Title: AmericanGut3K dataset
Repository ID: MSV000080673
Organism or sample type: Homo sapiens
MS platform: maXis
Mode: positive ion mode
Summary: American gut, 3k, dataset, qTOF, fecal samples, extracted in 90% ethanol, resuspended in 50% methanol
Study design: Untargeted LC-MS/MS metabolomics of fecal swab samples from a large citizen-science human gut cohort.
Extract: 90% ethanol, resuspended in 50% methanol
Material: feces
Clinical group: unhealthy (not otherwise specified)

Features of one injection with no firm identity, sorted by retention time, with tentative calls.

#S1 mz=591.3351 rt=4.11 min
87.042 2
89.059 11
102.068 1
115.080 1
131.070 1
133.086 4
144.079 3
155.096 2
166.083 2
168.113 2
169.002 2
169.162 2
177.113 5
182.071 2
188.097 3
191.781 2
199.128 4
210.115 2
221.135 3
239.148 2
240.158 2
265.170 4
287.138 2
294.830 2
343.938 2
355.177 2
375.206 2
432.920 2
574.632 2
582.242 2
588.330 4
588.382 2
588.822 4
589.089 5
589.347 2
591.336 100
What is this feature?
Best ion formula, uncertain: C29H51O12+. A better scan would help confirm this.

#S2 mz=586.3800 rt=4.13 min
89.060 14 C4H9O2+
102.069 6
133.086 26
139.050 5
144.078 8
146.094 16
155.076 5
175.091 7
177.113 21
190.124 8
199.134 100 C14H17N+•
200.139 16
204.136 5
207.125 10 C12H17NO2+•
208.133 5 C12H18NO2+
210.106 4
221.139 9 C10H21O5+
229.148 8
232.138 5
245.938 4
250.165 7 C11H24NO5+
254.140 9
287.179 6 C22H23+
310.015 4
311.207 5 C14H31O7+
327.208 6
346.199 5
353.202 6
419.227 8
444.140 7
506.594 6
508.304 5
551.349 10
552.358 5
558.031 6
586.378 35 C27H56NO12+ (precursor)
Which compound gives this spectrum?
Best ion formula, uncertain: C27H56NO12+. A better scan would help confirm this. Confidence 0.80.

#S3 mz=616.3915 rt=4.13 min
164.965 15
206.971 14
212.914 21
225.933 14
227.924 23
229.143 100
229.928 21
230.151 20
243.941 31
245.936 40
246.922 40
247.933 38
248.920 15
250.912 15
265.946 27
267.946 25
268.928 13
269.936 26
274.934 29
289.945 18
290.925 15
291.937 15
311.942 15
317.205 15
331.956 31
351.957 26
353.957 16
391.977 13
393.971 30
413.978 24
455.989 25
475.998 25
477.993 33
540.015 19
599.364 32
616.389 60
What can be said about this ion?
Best ion formula, uncertain: C28H58NO13+. A better scan would help confirm this. Much of the strong signal is not assigned to this ion.

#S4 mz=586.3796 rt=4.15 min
89.060 32 C4H9O2+
99.986 4
109.100 8
124.079 5
133.087 24
134.092 5
146.095 8
155.100 19
177.110 7
193.976 5
199.041 5
199.133 100 C11H19O3+
200.142 23 C14H18N+
217.107 7 C10H17O5+
219.128 9
221.135 9
224.927 4
243.152 8
244.824 4
256.149 4
265.161 5
281.191 5 C20H25O+
318.954 7
323.150 5
331.215 8
350.191 6
375.158 4
385.229 5
412.001 5
447.309 5
523.207 6
539.005 4
551.331 6
552.350 9
583.348 5
586.379 33 C27H56NO12+ (precursor)
What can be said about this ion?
Best ion formula, uncertain: C27H56NO12+. A better scan would help confirm this. Confidence 0.81.

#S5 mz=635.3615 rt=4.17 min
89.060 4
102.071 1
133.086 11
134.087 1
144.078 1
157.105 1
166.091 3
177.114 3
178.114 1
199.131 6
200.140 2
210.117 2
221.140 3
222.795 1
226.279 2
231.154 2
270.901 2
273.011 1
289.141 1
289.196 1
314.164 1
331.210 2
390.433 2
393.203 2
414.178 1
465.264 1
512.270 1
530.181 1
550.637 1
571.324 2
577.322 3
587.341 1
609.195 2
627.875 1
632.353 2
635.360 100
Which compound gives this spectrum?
Best ion formula, uncertain: C29H56NaO13+. Another ion of the same compound would help confirm this.

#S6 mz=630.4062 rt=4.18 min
87.045 4
89.060 11 C4H9O2+
99.046 4
109.100 7 C8H13+
119.088 4
133.087 8
146.096 7
155.102 4
157.105 3
177.113 25
188.117 5
198.943 4
199.133 100 C11H19O3+
221.134 7
254.143 4
274.172 4
320.176 4
331.216 6
384.234 4
398.188 4
428.829 3
444.078 3
451.233 3
460.064 4
507.328 4
527.031 3
568.317 4
590.807 3
595.367 11 C29H55O12+ (H2O + NH3 lost)
596.391 4
602.342 4
614.669 4
622.359 4
625.895 4
630.406 37 C29H60NO13+ (precursor)
Which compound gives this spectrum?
C29H60NO13+; most likely C29H56O13 as [M+NH4]+. No structure assigned. A better scan would help confirm this. Confidence 0.78.

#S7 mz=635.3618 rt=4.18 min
80.056 1
86.981 1
89.059 7 C4H9O2+
124.078 3
131.069 2 C6H11O3+
133.083 6
144.075 2
146.093 3
152.058 1
166.104 1
173.138 1
177.111 11
178.126 2
189.045 2
199.133 13 C11H19O3+
200.140 1
210.120 2
221.143 1
232.131 1
241.818 1
243.156 1 C11H24NaO4+
250.819 1
255.151 2
264.151 2 C19H20O+•
309.184 1
421.263 1
463.248 2 C20H40NaO10+ (C9H16O3 lost)
510.198 1
513.615 1
547.322 1
569.310 2 C24H50NaO13+ (C5H6 lost)
576.193 2
628.327 1
632.360 1
632.418 2
635.360 100 C29H56NaO13+ (precursor)
Identity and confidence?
C29H56NaO13+; most likely C29H56O13 as [M+Na]+. No structure assigned. Another ion of the same compound would help confirm this. Confidence 0.77.

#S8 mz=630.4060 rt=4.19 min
89.060 39 C4H9O2+
90.063 6
101.068 6
102.067 5
133.087 33
142.093 6
146.100 5
151.058 6
155.098 8
161.132 6 C12H17+
177.112 32
199.134 100 C14H17N+•
200.113 7
200.141 15
201.145 6
210.116 11
215.130 7
232.131 6
234.057 5
236.910 6
243.153 7
250.137 6
263.141 6 C19H19O+
276.153 10
328.181 7
359.022 7
371.235 5
373.159 6
463.294 6
580.357 6
587.397 6 C28H59O12+ (HNCO lost)
595.363 13
596.374 6
627.357 8
627.929 6
630.402 57 C29H60NO13+ (precursor)
What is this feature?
Best ion formula, uncertain: C29H60NO13+. A better scan would help confirm this. Confidence 0.86.

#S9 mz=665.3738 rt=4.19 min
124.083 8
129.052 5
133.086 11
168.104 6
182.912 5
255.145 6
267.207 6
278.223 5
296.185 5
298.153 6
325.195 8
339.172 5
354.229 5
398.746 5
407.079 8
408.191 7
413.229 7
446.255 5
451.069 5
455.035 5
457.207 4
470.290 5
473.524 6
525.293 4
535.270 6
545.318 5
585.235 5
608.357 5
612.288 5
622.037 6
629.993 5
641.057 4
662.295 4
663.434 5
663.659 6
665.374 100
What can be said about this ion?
Best ion formula, uncertain: C32H57O14+. A better scan would help confirm this.

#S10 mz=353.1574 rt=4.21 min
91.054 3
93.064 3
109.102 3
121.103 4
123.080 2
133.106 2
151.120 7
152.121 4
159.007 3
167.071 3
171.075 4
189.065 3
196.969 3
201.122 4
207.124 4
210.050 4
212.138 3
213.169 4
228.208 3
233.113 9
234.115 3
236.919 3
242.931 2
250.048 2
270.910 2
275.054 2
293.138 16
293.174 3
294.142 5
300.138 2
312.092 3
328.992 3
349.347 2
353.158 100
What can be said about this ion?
Best ion formula, uncertain: C16H26NaO7+.

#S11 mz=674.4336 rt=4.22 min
124.080 6
131.073 8
133.086 26
147.092 6
155.107 8 C9H15O2+
161.081 7 C7H13O4+
166.098 7
168.106 13
168.956 5
169.103 7
177.111 20
199.133 100 C11H19O3+
200.139 12
201.143 6
221.136 10
229.153 7
232.132 6 C14H18NO2+
239.163 6 C14H23O3+
257.821 7
265.164 7 C12H25O6+
319.138 6 C14H23O8+
321.243 6 C20H33O3+
375.205 6
376.242 5
413.984 5
435.249 5
456.230 5
516.329 6
517.198 8
546.311 9 C23H48NO13+ (C8H16O lost)
599.365 5
619.029 6
639.419 5
640.375 12
657.360 8
674.426 62 C31H64NO14+ (precursor)
Best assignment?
Best ion formula, uncertain: C31H64NO14+. A better scan would help confirm this. Confidence 0.76.

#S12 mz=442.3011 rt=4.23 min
89.059 7 C4H9O2+
99.082 4
121.100 3
133.088 10
143.107 100 C8H15O2+
144.109 4
149.094 3
177.110 4
241.036 3
278.809 4
425.269 21
426.282 5
436.035 3
440.235 6
442.302 14 C20H44NO9+ (precursor)
Identity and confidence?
Best ion formula, uncertain: C20H44NO9+. Another ion of the same compound would help confirm this. Confidence 0.68.

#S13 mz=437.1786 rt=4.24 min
81.001 2
91.063 2
92.105 2
121.066 2 C8H9O+
133.100 6
134.101 2
139.112 3 C9H15O+
142.078 4 C11H10+•
143.081 2
147.078 2 C8H12NaO+
148.118 2
157.100 3 C12H13+
159.113 2
175.112 9 C12H15O+
210.149 2
226.157 2
235.132 26 C14H19O3+
236.138 8
237.108 2 C11H18NaO4+
242.137 2
243.162 6
250.145 2
254.146 2
284.833 2
301.203 2
311.983 2
317.131 5
352.697 2
375.226 2
377.157 24 C18H26NaO7+ (C2H4O2 lost)
378.157 9
419.265 2
420.013 2
428.243 3
435.258 2
437.179 100 C20H30NaO9+ (precursor)
Which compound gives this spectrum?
Best ion formula, uncertain: C20H30NaO9+. Confidence 0.74.

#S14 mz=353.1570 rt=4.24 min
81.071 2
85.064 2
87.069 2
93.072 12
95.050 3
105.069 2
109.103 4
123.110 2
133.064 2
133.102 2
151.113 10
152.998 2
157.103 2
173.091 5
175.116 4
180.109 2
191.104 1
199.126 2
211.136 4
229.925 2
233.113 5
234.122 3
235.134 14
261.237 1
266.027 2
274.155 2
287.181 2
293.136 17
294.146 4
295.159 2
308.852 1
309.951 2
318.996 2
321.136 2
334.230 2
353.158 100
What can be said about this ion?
Ion formula C16H26NaO7+; adduct and structure open. A better scan would help confirm this.

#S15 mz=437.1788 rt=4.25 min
91.055 1 C7H7+
115.053 2
116.058 1
129.066 1
129.092 1
131.088 2
133.096 3
135.118 1
143.107 1
152.061 1
152.101 1
157.099 1
175.108 4
176.116 2
177.108 1
183.149 1
193.124 2
196.089 2
235.133 15 C14H19O3+
236.125 2
243.156 2 C11H24NaO4+ (C9H6O5 lost)
279.040 1
283.206 1
302.179 2
317.137 4
357.170 1
361.713 1
373.994 1
377.159 21
377.322 1
378.160 6
413.146 1
418.304 1
422.266 1
435.248 1
437.180 100 C20H30NaO9+ (precursor)
Best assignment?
C20H30NaO9+; most likely C20H30O9 as [M+Na]+. No structure assigned. A better scan would help confirm this. Confidence 0.88.
Structure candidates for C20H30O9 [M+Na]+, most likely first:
C=CC(CC(COC(C)=O)OC(C)=O)OC(C=C)CC(COC(C)=O)OC(C)=O (0.05)
C=C(CCOC(C)=O)CC1CC(OC(C)=O)C(OC(C)=O)C(CCOC(C)=O)O1 (0.03)
COC(=O)C1(OC(C)=O)CC(OCCOC(C)=O)C2OC3(CCCCC3)OC2C1 (0.03)
other (0.89)

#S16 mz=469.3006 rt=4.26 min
89.060 17 C4H9O2+
143.107 100 C8H15O2+
144.107 13
251.154 4
469.303 4 C22H45O10+ (precursor)
Identity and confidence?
Best ion formula, uncertain: C22H45O10+. A better scan would help confirm this. Confidence 0.85.
